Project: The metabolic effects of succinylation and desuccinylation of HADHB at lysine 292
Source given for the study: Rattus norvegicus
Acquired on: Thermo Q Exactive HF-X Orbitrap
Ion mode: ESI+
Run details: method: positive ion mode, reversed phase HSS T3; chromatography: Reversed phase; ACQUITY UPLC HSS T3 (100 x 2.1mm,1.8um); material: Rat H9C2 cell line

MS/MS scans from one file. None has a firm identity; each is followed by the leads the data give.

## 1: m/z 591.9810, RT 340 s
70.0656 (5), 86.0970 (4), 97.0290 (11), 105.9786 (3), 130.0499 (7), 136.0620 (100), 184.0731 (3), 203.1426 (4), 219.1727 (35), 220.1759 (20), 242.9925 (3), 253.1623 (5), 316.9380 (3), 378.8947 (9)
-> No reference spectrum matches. No formula scored well. By mass alone: 136.0620 C5H6N5+, 130.0499 C5H8NO3+, 97.0290 C5H5O2+. Possible markers: 136.0620 (protonated adenine).

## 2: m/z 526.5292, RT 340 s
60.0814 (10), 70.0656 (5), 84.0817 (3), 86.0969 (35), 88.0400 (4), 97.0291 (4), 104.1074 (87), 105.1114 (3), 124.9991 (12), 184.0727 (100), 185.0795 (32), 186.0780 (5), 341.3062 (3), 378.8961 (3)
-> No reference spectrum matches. No formula scored well. By mass alone: 104.1074 C5H14NO+, 86.0969 C5H12N+, 60.0814 C3H10N+. Possible markers: 104.1074 (choline).

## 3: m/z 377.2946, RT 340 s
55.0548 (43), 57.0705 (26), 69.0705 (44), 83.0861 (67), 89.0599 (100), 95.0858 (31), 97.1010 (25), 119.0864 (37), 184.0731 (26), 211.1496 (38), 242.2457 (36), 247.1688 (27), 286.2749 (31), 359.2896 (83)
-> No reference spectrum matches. No formula scored well. By mass alone: 119.0864 C9H11+, 97.1010 C7H13+, 95.0858 C7H11+, 89.0599 C4H9O2+, 83.0861 C6H11+, 69.0705 C5H9+, 57.0705 C4H9+, 55.0548 C4H7+. Possible markers: 89.0599 (polyethylene glycol unit).
